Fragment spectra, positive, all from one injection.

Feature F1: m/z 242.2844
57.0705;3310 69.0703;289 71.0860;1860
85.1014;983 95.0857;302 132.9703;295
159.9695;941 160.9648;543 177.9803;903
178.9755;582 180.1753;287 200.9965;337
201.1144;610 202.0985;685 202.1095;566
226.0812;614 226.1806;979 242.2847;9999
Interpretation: The ion is C16H36N+. It comes off at 5.5 min.

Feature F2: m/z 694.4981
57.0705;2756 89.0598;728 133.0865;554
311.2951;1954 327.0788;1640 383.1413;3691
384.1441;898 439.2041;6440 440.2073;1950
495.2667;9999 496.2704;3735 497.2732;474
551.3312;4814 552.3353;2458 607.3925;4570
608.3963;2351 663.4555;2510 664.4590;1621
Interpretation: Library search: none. No formula scored well. Precursor loses CH5N to 663.4555. It comes off at 5.5 min.

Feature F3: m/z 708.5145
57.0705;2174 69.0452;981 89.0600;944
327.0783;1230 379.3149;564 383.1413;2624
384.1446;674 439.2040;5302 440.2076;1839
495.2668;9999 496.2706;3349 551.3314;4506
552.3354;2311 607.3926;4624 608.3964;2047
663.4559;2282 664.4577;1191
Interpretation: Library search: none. No formula scored well. Precursor loses C2H7N to 663.4559. It comes off at 5.6 min.

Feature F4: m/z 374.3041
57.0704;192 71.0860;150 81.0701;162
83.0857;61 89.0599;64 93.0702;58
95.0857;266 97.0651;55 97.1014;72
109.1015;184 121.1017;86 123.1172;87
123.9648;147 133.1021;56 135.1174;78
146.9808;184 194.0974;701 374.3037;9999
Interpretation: Tentative composition C22H41NNaO2+. Another ion of the same compound would help confirm this. (p = 0.83). It comes off at 5.6 min.
Assigned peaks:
  57.0704 C4H9+
  71.0860 C5H11+
  81.0701 C6H9+
  83.0857 C6H11+
  93.0702 C7H9+
  95.0857 C7H11+
  97.0651 C6H9O+
  97.1014 C7H13+
  109.1015 C8H13+
  121.1017 C9H13+
  123.1172 C9H15+
  133.1021 C10H13+
  135.1174 C10H15+
  374.3037 C22H41NNaO2+ precursor

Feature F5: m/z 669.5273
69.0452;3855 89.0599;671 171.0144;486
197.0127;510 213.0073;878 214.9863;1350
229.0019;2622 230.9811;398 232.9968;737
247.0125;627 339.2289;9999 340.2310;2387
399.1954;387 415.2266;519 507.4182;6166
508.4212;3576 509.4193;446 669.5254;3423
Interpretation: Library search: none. No formula scored well. It comes off at 5.6 min.

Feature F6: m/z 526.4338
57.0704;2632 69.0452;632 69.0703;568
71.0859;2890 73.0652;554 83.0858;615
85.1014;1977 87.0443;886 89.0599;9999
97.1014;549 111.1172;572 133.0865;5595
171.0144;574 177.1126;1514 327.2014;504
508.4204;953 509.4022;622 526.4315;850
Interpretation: [M+NH4]+ of C27H56O8; a weak lead is CCCCCCCCCCCCCOCCOCCOCCOCCOCCOCCOCCO or something close to it. (p = 0.67). It comes off at 5.6 min.
Chance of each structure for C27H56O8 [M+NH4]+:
  CCCCCCCCCCCCCOCCOCCOCCOCCOCCOCCOCCO: 67%
  CC(C)CCCCCCCCCCOCCOCCOCCOCCOCCOCCOCCO: 4%
  none of these: 29%
Assigned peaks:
  57.0704 C4H9+
  69.0703 C5H9+
  71.0859 C5H11+
  73.0652 C4H9O+
  83.0858 C6H11+
  85.1014 C6H13+
  87.0443 C4H7O2+
  97.1014 C7H13+
  111.1172 C8H15+
  171.0144 C3H7O8+
  327.2014 C14H31O8+
  526.4315 C27H60NO8+ precursor

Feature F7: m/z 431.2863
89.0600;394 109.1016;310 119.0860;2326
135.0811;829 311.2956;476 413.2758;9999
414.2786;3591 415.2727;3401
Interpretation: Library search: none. No formula scored well. Precursor loses H2O to 413.2758. It comes off at 5.6 min.

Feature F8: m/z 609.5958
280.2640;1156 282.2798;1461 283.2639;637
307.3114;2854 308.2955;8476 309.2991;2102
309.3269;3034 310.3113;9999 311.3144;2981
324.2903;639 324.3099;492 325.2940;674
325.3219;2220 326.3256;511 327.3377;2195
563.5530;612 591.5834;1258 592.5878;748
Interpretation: [M+H]+ of C38H76N2O3; a weak lead is 12-hydroxy-N-[2-(octadecanoylamino)ethyl]octadecanamide, CCCCCCCCCCCCCCCCCC(=O)NCCNC(=O)CCCCCCCCCCC(O)CCCCCC or something close to it. Likely class: Fatty Acyls. (p = 0.58). It comes off at 5.7 min.
Chance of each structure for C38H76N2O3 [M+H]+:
  12-hydroxy-N-[2-(octadecanoylamino)ethyl]octadecanamide, CCCCCCCCCCCCCCCCCC(=O)NCCNC(=O)CCCCCCCCCCC(O)CCCCCC: 58%
  none of these: 42%
Assigned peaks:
  280.2640 C18H34NO+
  282.2798 C18H36NO+
  283.2639 C18H35O2+
  307.3114 C20H39N2+
  308.2955 C20H38NO+
  309.3269 C20H41N2+
  310.3113 C20H40NO+
  324.2903 C20H38NO2+
  325.3219 C20H41N2O+
  327.3377 C20H43N2O+
  563.5530 C36H71N2O2+
  591.5834 C38H75N2O2+

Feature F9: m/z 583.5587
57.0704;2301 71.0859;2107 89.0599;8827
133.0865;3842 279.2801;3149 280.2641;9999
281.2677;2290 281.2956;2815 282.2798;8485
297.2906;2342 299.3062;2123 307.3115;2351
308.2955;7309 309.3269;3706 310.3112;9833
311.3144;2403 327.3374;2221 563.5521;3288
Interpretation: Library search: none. No formula scored well. Precursor loses HF to 563.5521. It comes off at 5.7 min.

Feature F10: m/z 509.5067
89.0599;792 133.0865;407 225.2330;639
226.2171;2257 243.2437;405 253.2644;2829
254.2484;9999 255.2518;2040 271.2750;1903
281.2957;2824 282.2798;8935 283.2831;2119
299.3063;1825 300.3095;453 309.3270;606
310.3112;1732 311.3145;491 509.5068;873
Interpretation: [M+H]+ of C32H64N2O2; a weak lead is N-[2-(tetradecanoylamino)ethyl]hexadecanamide, CCCCCCCCCCCCCCCC(=O)NCCNC(=O)CCCCCCCCCCCCC or something close to it. (p = 0.52). It comes off at 5.8 min.
Chance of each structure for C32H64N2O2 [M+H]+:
  N-[2-(tetradecanoylamino)ethyl]hexadecanamide, CCCCCCCCCCCCCCCC(=O)NCCNC(=O)CCCCCCCCCCCCC: 46%
  none of these: 54%
Assigned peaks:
  225.2330 C14H29N2+
  226.2171 C14H28NO+
  243.2437 C14H31N2O+
  253.2644 C16H33N2+
  254.2484 C16H32NO+
  271.2750 C16H35N2O+
  281.2957 C18H37N2+
  282.2798 C18H36NO+
  299.3063 C18H39N2O+
  309.3270 C20H41N2+
  310.3112 C20H40NO+
  509.5068 C32H65N2O2+ precursor

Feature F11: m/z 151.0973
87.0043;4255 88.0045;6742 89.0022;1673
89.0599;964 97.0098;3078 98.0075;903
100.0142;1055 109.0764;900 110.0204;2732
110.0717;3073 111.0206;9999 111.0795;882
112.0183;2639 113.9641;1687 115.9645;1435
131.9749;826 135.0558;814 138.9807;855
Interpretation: Tentative composition C6H15O4+. Possibly formed in the source. Much of the strong signal is not assigned to this ion. It comes off at 5.8 min.

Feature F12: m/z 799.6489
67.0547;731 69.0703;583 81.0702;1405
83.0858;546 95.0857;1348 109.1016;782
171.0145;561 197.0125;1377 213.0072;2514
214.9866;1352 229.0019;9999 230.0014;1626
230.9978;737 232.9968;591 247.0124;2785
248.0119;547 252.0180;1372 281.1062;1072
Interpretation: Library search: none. No formula scored well. It comes off at 5.8 min.

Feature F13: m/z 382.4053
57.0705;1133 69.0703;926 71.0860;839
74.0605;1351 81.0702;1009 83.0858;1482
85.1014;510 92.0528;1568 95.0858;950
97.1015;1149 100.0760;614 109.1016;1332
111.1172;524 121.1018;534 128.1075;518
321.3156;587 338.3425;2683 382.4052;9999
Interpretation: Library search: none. No formula scored well. It comes off at 5.9 min.

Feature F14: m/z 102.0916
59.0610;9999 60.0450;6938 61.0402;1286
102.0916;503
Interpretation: The ion is C5H12NO+. Much of the strong signal is not assigned to this ion. It comes off at 5.9 min.

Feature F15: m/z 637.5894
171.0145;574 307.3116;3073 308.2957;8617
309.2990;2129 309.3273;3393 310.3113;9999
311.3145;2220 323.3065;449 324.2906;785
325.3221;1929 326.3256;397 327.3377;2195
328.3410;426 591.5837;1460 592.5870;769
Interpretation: Tentative composition C39H77N2O4+. (p = 0.67). It comes off at 6.0 min.
Assigned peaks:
  307.3116 C20H39N2+
  308.2957 C20H38NO+
  309.3273 C20H41N2+
  310.3113 C20H40NO+
  323.3065 C20H39N2O+
  324.2906 C20H38NO2+
  325.3221 C20H41N2O+
  327.3377 C20H43N2O+
  591.5837 C38H75N2O2+

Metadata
Mass spectrometer: Q-Exactive
Run details: run type: blank
Study: ApoEKO IHC mousegut
